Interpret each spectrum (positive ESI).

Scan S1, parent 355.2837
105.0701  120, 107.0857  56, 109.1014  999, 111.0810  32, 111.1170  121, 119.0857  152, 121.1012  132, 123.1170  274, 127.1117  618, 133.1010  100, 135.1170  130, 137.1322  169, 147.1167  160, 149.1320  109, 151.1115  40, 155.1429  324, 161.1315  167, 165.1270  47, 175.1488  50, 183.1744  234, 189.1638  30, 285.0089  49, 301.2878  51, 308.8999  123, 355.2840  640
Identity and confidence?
Fragments with one fitting formula: 155.1429 C10H19O+, 149.1320 C11H17+, 147.1167 C11H15+, 137.1322 C10H17+, 135.1170 C10H15+, 133.1010 C10H13+, 127.1117 C8H15O+, 123.1170 C9H15+, 119.0857 C9H11+, 111.1170 C8H15+, 109.1014 C8H13+, 107.0857 C8H11+, 105.0701 C8H9+. No formula scored well. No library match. Elutes at 6.9 min.

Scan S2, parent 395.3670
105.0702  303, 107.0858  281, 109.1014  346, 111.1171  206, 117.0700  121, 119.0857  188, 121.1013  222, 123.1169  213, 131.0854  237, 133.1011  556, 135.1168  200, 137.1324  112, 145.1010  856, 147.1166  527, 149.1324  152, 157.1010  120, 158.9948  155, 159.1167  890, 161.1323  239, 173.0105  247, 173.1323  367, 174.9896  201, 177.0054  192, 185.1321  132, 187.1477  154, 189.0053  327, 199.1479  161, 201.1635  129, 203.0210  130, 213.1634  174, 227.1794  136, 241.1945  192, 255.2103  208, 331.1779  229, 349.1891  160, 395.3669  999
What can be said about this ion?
Fragments with one fitting formula: 173.1323 C13H17+, 161.1323 C12H17+, 159.1167 C12H15+, 157.1010 C12H13+, 149.1324 C11H17+, 147.1166 C11H15+, 145.1010 C11H13+, 137.1324 C10H17+, 135.1168 C10H15+, 133.1011 C10H13+, 131.0854 C10H11+, 123.1169 C9H15+, 119.0857 C9H11+, 117.0700 C9H9+, 111.1171 C8H15+, 109.1014 C8H13+, 107.0858 C8H11+, 105.0702 C8H9+. No formula scored well. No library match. Elutes at 6.9 min.

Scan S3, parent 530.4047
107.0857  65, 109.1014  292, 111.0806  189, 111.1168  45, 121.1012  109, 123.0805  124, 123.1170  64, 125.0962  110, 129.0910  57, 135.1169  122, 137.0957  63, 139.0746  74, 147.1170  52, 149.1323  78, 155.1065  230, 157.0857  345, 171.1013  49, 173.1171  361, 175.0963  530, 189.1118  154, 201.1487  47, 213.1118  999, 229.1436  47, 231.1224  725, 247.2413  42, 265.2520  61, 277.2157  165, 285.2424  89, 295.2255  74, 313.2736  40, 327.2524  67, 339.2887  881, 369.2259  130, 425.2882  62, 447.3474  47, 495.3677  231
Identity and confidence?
Fragments with one fitting formula: 173.1171 C9H17O3+, 157.0857 C8H13O3+, 155.1065 C9H15O2+, 149.1323 C11H17+, 147.1170 C11H15+, 137.0957 C9H13O+, 135.1169 C10H15+, 129.0910 C7H13O2+, 125.0962 C8H13O+, 123.1170 C9H15+, 123.0805 C8H11O+, 111.0806 C7H11O+, 109.1014 C8H13+, 107.0857 C8H11+. No formula scored well. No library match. Elutes at 7.0 min.

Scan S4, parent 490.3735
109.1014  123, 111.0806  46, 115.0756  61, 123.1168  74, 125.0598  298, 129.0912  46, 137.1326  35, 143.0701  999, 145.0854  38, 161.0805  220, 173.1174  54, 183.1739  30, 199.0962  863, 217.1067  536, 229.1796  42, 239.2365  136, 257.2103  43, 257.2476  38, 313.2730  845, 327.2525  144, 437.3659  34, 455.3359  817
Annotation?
Fragments with one fitting formula: 173.1174 C9H17O3+, 143.0701 C7H11O3+, 125.0598 C7H9O2+, 123.1168 C9H15+, 115.0756 C6H11O2+, 109.1014 C8H13+. No formula scored well. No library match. Elutes at 6.9 min.

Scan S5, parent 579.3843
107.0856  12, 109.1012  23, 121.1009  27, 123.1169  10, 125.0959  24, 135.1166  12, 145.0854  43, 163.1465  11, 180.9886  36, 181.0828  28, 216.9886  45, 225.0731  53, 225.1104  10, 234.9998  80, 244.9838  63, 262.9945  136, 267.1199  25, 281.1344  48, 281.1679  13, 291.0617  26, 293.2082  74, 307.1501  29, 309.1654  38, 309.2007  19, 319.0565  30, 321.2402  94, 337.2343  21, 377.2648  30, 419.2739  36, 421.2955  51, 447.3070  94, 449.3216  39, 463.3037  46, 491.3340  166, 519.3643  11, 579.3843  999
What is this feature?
Fragments with one fitting formula: 145.0854 C7H13O3+, 135.1166 C10H15+, 125.0959 C8H13O+, 123.1169 C9H15+, 109.1012 C8H13+, 107.0856 C8H11+. No formula scored well. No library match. Elutes at 7.0 min.

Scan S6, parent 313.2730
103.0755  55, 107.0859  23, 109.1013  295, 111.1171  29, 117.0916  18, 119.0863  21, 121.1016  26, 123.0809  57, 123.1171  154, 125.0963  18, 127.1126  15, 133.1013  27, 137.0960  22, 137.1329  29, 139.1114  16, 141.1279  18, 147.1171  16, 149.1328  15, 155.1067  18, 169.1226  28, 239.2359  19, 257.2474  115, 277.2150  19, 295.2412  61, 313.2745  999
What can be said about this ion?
Fragments with one fitting formula: 169.1226 C10H17O2+, 155.1067 C9H15O2+, 139.1114 C9H15O+, 137.1329 C10H17+, 125.0963 C8H13O+, 123.1171 C9H15+, 111.1171 C8H15+, 109.1013 C8H13+, 107.0859 C8H11+, 103.0755 C5H11O2+. No formula scored well. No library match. Elutes at 7.0 min.

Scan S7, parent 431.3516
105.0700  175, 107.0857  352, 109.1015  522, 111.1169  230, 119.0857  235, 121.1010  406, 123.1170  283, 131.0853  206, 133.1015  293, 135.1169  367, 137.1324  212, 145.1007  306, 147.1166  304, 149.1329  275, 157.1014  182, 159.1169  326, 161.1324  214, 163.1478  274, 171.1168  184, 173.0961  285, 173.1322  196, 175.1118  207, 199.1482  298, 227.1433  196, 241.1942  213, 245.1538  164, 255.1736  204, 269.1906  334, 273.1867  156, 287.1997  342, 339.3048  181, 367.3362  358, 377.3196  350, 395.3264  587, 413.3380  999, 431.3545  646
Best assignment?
Fragments with one fitting formula: 173.1322 C13H17+, 171.1168 C13H15+, 163.1478 C12H19+, 161.1324 C12H17+, 159.1169 C12H15+, 157.1014 C12H13+, 149.1329 C11H17+, 147.1166 C11H15+, 145.1007 C11H13+, 137.1324 C10H17+, 135.1169 C10H15+, 133.1015 C10H13+, 131.0853 C10H11+, 123.1170 C9H15+, 119.0857 C9H11+, 111.1169 C8H15+, 109.1015 C8H13+, 107.0857 C8H11+, 105.0700 C8H9+. No formula scored well. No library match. Elutes at 7.0 min.

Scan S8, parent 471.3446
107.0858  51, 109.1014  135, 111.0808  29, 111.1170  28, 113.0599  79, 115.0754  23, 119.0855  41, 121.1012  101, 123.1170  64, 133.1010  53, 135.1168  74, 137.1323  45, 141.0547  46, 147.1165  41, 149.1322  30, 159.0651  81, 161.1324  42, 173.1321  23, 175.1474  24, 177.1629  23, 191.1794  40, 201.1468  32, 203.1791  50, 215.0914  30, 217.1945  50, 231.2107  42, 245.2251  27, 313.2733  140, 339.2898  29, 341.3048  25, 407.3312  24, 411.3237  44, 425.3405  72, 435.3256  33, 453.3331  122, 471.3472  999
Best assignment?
Fragments with one fitting formula: 173.1321 C13H17+, 161.1324 C12H17+, 159.0651 C7H11O4+, 149.1322 C11H17+, 147.1165 C11H15+, 141.0547 C7H9O3+, 137.1323 C10H17+, 135.1168 C10H15+, 133.1010 C10H13+, 123.1170 C9H15+, 119.0855 C9H11+, 115.0754 C6H11O2+, 113.0599 C6H9O2+, 111.1170 C8H15+, 111.0808 C7H11O+, 109.1014 C8H13+, 107.0858 C8H11+. No formula scored well. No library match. Elutes at 6.9 min.

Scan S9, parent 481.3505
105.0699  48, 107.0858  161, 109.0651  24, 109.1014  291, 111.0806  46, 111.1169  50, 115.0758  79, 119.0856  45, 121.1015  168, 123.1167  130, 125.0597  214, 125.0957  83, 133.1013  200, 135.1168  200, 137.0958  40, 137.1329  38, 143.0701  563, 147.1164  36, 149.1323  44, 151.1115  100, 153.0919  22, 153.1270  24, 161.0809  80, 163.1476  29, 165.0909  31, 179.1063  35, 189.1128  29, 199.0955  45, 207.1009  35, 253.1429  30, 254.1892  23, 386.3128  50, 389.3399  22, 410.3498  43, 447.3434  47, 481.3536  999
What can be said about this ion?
Fragments with one fitting formula: 163.1476 C12H19+, 161.0809 C7H13O4+, 151.1115 C10H15O+, 149.1323 C11H17+, 147.1164 C11H15+, 143.0701 C7H11O3+, 137.1329 C10H17+, 137.0958 C9H13O+, 135.1168 C10H15+, 133.1013 C10H13+, 125.0957 C8H13O+, 125.0597 C7H9O2+, 123.1167 C9H15+, 119.0856 C9H11+, 115.0758 C6H11O2+, 111.1169 C8H15+, 111.0806 C7H11O+, 109.1014 C8H13+, 107.0858 C8H11+, 105.0699 C8H9+. No formula scored well. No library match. Elutes at 6.9 min.

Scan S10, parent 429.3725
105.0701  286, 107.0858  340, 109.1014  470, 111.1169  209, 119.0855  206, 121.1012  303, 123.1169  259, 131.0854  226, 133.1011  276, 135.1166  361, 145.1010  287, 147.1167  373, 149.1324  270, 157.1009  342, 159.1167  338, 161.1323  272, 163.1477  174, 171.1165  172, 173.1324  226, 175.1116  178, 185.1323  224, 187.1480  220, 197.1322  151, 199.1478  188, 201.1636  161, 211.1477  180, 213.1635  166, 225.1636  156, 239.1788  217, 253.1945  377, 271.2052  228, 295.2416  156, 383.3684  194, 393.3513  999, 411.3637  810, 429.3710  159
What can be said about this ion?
Fragments with one fitting formula: 173.1324 C13H17+, 171.1165 C13H15+, 163.1477 C12H19+, 161.1323 C12H17+, 159.1167 C12H15+, 157.1009 C12H13+, 149.1324 C11H17+, 147.1167 C11H15+, 145.1010 C11H13+, 135.1166 C10H15+, 133.1011 C10H13+, 131.0854 C10H11+, 123.1169 C9H15+, 119.0855 C9H11+, 111.1169 C8H15+, 109.1014 C8H13+, 107.0858 C8H11+, 105.0701 C8H9+. No formula scored well. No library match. Elutes at 6.9 min.

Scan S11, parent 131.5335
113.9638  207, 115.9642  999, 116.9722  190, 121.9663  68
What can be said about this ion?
Likely inorganic or metal-containing ion. Elutes at 7.0 min.

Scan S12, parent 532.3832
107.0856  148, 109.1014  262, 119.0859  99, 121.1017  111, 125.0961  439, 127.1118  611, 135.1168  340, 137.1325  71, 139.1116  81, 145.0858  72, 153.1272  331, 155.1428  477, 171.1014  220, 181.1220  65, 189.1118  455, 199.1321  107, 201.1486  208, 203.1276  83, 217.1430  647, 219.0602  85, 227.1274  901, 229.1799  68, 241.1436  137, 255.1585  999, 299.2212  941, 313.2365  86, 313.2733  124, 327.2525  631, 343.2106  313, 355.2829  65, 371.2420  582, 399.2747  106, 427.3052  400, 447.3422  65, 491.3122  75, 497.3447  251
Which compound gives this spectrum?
Fragments with one fitting formula: 171.1014 C9H15O3+, 155.1428 C10H19O+, 153.1272 C10H17O+, 145.0858 C7H13O3+, 139.1116 C9H15O+, 137.1325 C10H17+, 135.1168 C10H15+, 127.1118 C8H15O+, 125.0961 C8H13O+, 119.0859 C9H11+, 109.1014 C8H13+, 107.0856 C8H11+. No formula scored well. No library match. Elutes at 6.9 min.

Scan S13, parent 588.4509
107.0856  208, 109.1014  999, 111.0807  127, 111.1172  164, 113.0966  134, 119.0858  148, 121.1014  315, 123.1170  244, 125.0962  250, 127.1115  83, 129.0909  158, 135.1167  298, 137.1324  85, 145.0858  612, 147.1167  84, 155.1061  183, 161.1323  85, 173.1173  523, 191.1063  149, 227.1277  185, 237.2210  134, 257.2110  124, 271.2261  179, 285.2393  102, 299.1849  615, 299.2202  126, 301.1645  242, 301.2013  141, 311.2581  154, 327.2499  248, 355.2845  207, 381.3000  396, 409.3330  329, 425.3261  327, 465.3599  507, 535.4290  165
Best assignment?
Fragments with one fitting formula: 173.1173 C9H17O3+, 161.1323 C12H17+, 155.1061 C9H15O2+, 147.1167 C11H15+, 145.0858 C7H13O3+, 137.1324 C10H17+, 135.1167 C10H15+, 129.0909 C7H13O2+, 127.1115 C8H15O+, 125.0962 C8H13O+, 123.1170 C9H15+, 119.0858 C9H11+, 111.1172 C8H15+, 111.0807 C7H11O+, 109.1014 C8H13+, 107.0856 C8H11+. No formula scored well. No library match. Elutes at 7.0 min.

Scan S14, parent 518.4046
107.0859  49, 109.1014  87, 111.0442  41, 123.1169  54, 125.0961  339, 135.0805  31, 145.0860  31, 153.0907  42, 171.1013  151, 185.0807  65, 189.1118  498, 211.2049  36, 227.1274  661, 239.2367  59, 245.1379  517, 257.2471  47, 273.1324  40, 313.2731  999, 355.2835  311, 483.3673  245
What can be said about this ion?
Fragments with one fitting formula: 171.1013 C9H15O3+, 125.0961 C8H13O+, 123.1169 C9H15+, 109.1014 C8H13+. No formula scored well. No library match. Elutes at 7.1 min.

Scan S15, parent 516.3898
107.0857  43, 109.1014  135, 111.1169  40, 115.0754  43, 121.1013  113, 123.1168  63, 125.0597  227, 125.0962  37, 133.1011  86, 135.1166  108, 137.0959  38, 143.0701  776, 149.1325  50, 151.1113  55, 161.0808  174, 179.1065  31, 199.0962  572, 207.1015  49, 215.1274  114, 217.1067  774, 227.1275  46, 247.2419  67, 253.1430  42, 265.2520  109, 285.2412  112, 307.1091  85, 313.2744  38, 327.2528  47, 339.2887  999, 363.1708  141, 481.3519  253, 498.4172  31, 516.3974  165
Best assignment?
Fragments with one fitting formula: 161.0808 C7H13O4+, 151.1113 C10H15O+, 143.0701 C7H11O3+, 135.1166 C10H15+, 133.1011 C10H13+, 125.0597 C7H9O2+, 123.1168 C9H15+, 109.1014 C8H13+. No formula scored well. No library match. Elutes at 6.9 min.

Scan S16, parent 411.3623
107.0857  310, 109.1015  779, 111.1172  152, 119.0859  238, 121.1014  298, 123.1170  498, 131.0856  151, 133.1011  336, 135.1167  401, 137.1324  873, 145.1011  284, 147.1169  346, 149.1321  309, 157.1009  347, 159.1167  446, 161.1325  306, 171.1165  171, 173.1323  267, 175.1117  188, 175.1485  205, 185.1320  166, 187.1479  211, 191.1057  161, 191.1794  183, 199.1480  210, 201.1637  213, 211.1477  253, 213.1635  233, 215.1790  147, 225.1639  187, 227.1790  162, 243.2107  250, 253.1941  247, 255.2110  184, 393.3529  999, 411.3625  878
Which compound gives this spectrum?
Fragments with one fitting formula: 173.1323 C13H17+, 171.1165 C13H15+, 161.1325 C12H17+, 159.1167 C12H15+, 157.1009 C12H13+, 149.1321 C11H17+, 147.1169 C11H15+, 145.1011 C11H13+, 137.1324 C10H17+, 135.1167 C10H15+, 133.1011 C10H13+, 131.0856 C10H11+, 123.1170 C9H15+, 119.0859 C9H11+, 111.1172 C8H15+, 109.1015 C8H13+, 107.0857 C8H11+. No formula scored well. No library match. Elutes at 7.0 min.

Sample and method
Organisms in the study include: Homo sapiens, Felis catus
Mass spectrometer: qExactive
Study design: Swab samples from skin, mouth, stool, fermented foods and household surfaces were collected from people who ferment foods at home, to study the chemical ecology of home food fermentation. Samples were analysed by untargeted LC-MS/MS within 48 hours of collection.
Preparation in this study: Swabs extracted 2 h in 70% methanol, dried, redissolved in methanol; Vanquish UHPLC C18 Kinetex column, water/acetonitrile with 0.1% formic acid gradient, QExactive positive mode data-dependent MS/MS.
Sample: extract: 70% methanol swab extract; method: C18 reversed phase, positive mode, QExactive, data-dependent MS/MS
Study: Fermentation Festival Samples GNPS
